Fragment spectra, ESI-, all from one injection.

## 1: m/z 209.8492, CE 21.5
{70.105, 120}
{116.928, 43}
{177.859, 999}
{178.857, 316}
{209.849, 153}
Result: Likely inorganic or metal-containing ion. (p = 0.80). Retention time: 27.7 min.

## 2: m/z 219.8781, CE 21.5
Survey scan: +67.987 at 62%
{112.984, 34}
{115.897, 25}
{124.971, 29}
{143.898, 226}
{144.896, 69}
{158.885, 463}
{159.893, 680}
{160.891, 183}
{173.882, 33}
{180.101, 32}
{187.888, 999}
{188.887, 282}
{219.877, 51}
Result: Likely inorganic or metal-containing ion. (p = 0.80). Retention time: 27.7 min.

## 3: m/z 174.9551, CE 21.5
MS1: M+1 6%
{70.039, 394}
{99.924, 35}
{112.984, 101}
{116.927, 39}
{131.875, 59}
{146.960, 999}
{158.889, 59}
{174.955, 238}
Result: Likely inorganic or metal-containing ion. A better scan would help confirm this. (p = 0.78). Retention time: 27.7 min.

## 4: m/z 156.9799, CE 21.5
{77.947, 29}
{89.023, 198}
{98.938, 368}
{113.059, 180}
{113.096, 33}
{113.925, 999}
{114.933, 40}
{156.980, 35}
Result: Likely inorganic or metal-containing ion. (p = 0.80) The spectrum may be mixed. Retention time: 27.7 min.

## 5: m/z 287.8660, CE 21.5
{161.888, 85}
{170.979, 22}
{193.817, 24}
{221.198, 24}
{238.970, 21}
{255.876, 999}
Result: Likely inorganic or metal-containing ion. A better scan would help confirm this. (p = 0.78). Retention time: 27.7 min.

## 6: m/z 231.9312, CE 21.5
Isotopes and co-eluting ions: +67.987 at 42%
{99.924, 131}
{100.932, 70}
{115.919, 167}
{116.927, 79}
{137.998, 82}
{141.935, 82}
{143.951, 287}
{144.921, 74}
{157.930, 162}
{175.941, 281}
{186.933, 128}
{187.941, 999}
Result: Likely inorganic or metal-containing ion. (p = 0.80). Retention time: 27.7 min.

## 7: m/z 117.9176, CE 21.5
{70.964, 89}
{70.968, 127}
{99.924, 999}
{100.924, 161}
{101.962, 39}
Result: Likely inorganic or metal-containing ion. A better scan would help confirm this. (p = 0.78) The spectrum may be mixed. Retention time: 27.7 min.

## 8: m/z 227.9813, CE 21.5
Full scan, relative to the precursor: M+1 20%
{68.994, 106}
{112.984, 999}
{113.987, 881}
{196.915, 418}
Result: Likely inorganic or metal-containing ion. (p = 0.80). Retention time: 27.7 min.

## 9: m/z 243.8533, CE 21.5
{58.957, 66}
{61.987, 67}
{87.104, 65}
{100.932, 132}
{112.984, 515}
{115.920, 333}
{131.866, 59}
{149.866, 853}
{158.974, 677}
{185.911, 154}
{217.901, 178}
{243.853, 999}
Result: Likely inorganic or metal-containing ion. (p = 0.80). Retention time: 27.7 min.

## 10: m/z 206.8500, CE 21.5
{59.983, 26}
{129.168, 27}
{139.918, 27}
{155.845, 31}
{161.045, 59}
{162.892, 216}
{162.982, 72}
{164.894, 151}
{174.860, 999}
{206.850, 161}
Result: Likely inorganic or metal-containing ion. (p = 0.80) The spectrum may be mixed. Retention time: 27.7 min.

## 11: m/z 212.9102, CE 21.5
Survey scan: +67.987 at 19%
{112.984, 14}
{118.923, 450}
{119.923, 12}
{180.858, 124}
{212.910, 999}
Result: Likely inorganic or metal-containing ion. (p = 0.80). Retention time: 27.8 min.

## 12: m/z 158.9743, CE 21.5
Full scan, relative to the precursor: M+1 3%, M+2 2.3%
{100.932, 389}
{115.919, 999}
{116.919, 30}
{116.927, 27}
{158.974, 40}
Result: Likely inorganic or metal-containing ion. (p = 0.80). Retention time: 27.7 min.

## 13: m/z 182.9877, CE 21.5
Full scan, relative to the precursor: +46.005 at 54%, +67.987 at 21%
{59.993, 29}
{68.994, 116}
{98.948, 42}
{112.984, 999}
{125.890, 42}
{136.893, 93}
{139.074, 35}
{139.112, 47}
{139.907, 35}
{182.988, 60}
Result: Likely inorganic or metal-containing ion. (p = 0.80). Retention time: 27.7 min.

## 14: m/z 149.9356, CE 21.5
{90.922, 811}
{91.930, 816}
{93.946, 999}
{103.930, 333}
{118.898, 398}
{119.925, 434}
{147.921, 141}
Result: Likely inorganic or metal-containing ion. (p = 0.80). Retention time: 27.7 min.

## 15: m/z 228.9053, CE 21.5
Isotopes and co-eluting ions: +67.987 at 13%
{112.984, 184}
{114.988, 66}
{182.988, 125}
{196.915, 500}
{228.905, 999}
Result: Likely inorganic or metal-containing ion. (p = 0.80). Retention time: 27.7 min.

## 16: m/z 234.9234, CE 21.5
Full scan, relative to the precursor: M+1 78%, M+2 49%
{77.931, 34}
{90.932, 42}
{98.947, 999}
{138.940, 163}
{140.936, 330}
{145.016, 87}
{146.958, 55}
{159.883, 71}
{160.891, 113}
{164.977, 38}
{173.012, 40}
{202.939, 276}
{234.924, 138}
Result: Likely inorganic or metal-containing ion. (p = 0.80). Retention time: 27.7 min.

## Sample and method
Organism: Solanum lycopersicum
Acquired on: Thermo Q Exactive Plus Orbitrap
Preparation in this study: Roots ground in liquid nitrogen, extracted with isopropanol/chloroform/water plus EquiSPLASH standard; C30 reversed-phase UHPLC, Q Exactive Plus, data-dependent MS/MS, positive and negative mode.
This injection: extract: isopropanol/chloroform/methanol lipid extraction; material: roots; treatment: control (no waterlogging); strain: Moneymaker; method: C30 reversed phase, negative mode
Study: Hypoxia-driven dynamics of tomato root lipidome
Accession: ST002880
